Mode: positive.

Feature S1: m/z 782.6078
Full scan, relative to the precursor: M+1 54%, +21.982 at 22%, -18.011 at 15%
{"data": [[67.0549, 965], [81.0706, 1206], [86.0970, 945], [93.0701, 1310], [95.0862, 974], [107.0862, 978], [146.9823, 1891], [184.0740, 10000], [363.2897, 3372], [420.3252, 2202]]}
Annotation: Tentative composition C45H85NO7P+. Estimated probability 0.57. Retention time: 16.0 min. CE 27.5.
Fragment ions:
- m/z 67.0549 C5H7+
- m/z 81.0706 C6H9+
- m/z 86.0970 C5H12N+
- m/z 93.0701 C7H9+
- m/z 95.0862 C7H11+
- m/z 107.0862 C8H11+
- m/z 184.0740 C5H15NO4P+
- m/z 363.2897 C23H39O3+

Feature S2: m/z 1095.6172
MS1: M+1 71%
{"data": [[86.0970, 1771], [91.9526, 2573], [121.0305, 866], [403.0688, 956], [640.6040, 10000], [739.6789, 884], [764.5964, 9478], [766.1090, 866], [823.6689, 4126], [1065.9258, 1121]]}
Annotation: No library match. No formula scored well. Small ions: 86.0970 C5H12N+. Commonly read as 86.0970 (leucine or isoleucine immonium), though other structures fit. Retention time: 16.0 min. CE 27.5.

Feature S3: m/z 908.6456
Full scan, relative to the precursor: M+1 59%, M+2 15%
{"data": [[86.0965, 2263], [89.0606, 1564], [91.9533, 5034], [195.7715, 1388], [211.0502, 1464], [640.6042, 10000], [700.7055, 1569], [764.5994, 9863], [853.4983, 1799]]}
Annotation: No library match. No formula scored well. Small ions: 89.0606 C4H9O2+, 86.0965 C5H12N+. Commonly read as 89.0606 (polyethylene glycol unit), 86.0965 (leucine or isoleucine immonium), though other structures fit. Retention time: 16.0 min. CE 27.5.

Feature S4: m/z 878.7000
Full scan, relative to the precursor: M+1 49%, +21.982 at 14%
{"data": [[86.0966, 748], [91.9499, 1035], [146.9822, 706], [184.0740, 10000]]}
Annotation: A weak lead: PC O-44:5, C52H96NO7P, [M+H]+. This scan alone may not settle the call. Estimated probability 0.70. Retention time: 16.1 min. CE 27.5.
Fragment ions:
- m/z 86.0966 C5H12N+
- m/z 184.0740 C5H15NO4P+

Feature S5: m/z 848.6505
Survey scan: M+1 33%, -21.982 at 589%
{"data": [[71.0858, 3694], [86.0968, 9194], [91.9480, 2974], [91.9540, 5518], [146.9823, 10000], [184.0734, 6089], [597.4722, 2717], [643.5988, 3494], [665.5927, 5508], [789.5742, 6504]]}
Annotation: Probably PC O-40:3, C48H92NO7P, as [M+Na]+. Another ion of the same compound would help confirm this. Estimated probability 0.75. Retention time: 16.1 min. CE 27.5.
Fragment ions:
- m/z 71.0858 C5H11+
- m/z 86.0968 C5H12N+
- m/z 146.9823 C2H5NaO4P+
- m/z 789.5742 C45H83NaO7P+ loss of C3H9N

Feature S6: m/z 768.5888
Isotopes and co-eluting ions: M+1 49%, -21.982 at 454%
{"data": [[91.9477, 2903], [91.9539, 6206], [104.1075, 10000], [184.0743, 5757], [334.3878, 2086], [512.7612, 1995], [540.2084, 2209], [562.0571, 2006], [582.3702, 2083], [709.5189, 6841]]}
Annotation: Likely formula C44H82NO7P ([M+H]+, ion C44H83NO7P+). Likely class: Glycerophospholipids. Estimated probability 0.76. Retention time: 16.1 min. CE 27.5.
Fragment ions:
- m/z 104.1075 C5H14NO+
- m/z 184.0743 C5H15NO4P+
- m/z 709.5189 C41H74O7P+ loss of C3H9N

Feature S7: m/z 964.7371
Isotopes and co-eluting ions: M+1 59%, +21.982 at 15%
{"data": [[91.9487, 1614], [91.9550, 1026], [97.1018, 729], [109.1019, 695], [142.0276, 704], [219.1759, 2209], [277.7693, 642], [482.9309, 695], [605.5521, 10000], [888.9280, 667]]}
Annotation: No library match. No formula scored well. Small ions: 109.1019 C8H13+, 97.1018 C7H13+. Retention time: 16.1 min. CE 27.5.

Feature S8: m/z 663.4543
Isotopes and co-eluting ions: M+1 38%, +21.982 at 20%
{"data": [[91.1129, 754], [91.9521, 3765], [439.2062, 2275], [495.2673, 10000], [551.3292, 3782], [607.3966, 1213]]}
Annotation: Likely Tris(2,4-di-tert-butylphenyl)phosphate, CC(C)(C)c1ccc(OP(=O)(Oc2ccc(C(C)(C)C)cc2C(C)(C)C)Oc2ccc(C(C)(C)C)cc2C(C)(C)C)c(C(C)(C)C)c1 or a close isomer (C42H63O4P, [M+H]+). Likely class: Organic phosphoric acids and derivatives. Estimated probability 0.73. Retention time: 16.1 min. CE 27.5.
Fragment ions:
- m/z 439.2062 C26H32O4P+
- m/z 495.2673 C30H40O4P+ loss of C12H24
- m/z 551.3292 C34H48O4P+ loss of C8H16
- m/z 607.3966 C38H56O4P+ loss of C4H8
Ranked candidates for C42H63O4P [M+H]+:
- 0.48 Tris(2,4-di-tert-butylphenyl)phosphate, CC(C)(C)c1ccc(OP(=O)(Oc2ccc(C(C)(C)C)cc2C(C)(C)C)Oc2ccc(C(C)(C)C)cc2C(C)(C)C)c(C(C)(C)C)c1
- 0.04 tris(3,5-ditert-butylphenyl) phosphate, CC(C)(C)c1cc(OP(=O)(Oc2cc(C(C)(C)C)cc(C(C)(C)C)c2)Oc2cc(C(C)(C)C)cc(C(C)(C)C)c2)cc(C(C)(C)C)c1
- 0.48 none of these

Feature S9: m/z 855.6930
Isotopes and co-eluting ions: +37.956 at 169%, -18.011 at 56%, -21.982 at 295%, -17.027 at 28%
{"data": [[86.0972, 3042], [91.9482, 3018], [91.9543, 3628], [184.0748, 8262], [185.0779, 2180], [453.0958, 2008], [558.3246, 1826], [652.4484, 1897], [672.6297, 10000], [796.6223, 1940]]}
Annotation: Tentative composition C47H97N2NaO7P+. Another ion of the same compound would help confirm this. Estimated probability 0.68. Retention time: 16.1 min. CE 27.5.
Fragment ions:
- m/z 86.0972 C5H12N+
- m/z 796.6223 C44H88NNaO7P+ loss of C3H9N

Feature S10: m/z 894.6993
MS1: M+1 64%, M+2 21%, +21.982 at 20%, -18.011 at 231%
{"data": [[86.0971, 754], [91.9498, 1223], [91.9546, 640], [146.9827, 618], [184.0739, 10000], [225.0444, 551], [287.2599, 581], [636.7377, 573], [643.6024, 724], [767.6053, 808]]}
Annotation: Likely formula C52H96NO8P ([M+H]+, ion C52H97NO8P+). Likely class: Glycerophospholipids. Estimated probability 0.88. Retention time: 16.1 min. CE 27.5.
Fragment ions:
- m/z 86.0971 C5H12N+
- m/z 184.0739 C5H15NO4P+
- m/z 287.2599 C17H35O3+

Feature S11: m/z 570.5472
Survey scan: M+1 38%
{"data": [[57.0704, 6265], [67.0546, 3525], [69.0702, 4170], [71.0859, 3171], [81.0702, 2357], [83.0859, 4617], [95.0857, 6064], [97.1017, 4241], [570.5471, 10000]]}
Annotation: Tentative composition C35H72NO4+. Estimated probability 0.59. Retention time: 16.1 min. CE 27.5.
Fragment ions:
- m/z 57.0704 C4H9+
- m/z 67.0546 C5H7+
- m/z 69.0702 C5H9+
- m/z 71.0859 C5H11+
- m/z 81.0702 C6H9+
- m/z 83.0859 C6H11+
- m/z 95.0857 C7H11+
- m/z 97.1017 C7H13+
- m/z 570.5471 precursor
Ranked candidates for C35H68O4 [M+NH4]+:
- 0.11 8-decyl-9-nonylhexadecanedioic acid, CCCCCCCCCCC(CCCCCCC(=O)O)C(CCCCCCCCC)CCCCCCC(=O)O
- 0.04 2-hexadecanoyloxypropyl hexadecanoate, CCCCCCCCCCCCCCCC(=O)OCC(C)OC(=O)CCCCCCCCCCCCCCC
- 0.85 none of these

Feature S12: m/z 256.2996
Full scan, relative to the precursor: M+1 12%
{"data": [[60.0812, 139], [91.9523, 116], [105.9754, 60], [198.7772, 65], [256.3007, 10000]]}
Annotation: Tentative composition C17H38N+. Retention time: 16.1 min. CE 27.5.

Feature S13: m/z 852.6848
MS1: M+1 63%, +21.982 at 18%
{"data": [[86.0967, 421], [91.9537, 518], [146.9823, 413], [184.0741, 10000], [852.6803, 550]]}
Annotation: Probably PC O-42:4, C50H94NO7P, as [M+H]+. Estimated probability 0.88. Retention time: 16.2 min. CE 27.5.
Fragment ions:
- m/z 86.0967 C5H12N+
- m/z 184.0741 C5H15NO4P+
- m/z 852.6803 precursor

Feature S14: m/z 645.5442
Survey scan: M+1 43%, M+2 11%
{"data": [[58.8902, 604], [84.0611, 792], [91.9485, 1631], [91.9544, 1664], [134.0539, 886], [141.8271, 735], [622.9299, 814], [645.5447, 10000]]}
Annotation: Reads as inorganic or metal-containing ion. Estimated probability 0.65. Retention time: 16.2 min. CE 27.5.

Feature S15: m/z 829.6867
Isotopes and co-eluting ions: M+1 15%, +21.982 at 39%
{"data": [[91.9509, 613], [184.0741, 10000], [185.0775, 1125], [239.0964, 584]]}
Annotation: Probably PC O-40:2, C48H94NO7P, as [M+H]+. What was isolated is the M+1 isotope of that ion. Estimated probability 0.79. Retention time: 16.2 min. CE 27.5.

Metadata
Organism or sample type: Mus musculus
Instrument: Thermo Q Exactive Orbitrap
Treatment: vehicle
Material: blood plasma
Medium: linoleic acid-enriched diet
Sample: diet: LA; chromatography: Reversed phase; Thermo Acclaim C30 (150 x 2.1mm,3um); sample source: Plasma
Study: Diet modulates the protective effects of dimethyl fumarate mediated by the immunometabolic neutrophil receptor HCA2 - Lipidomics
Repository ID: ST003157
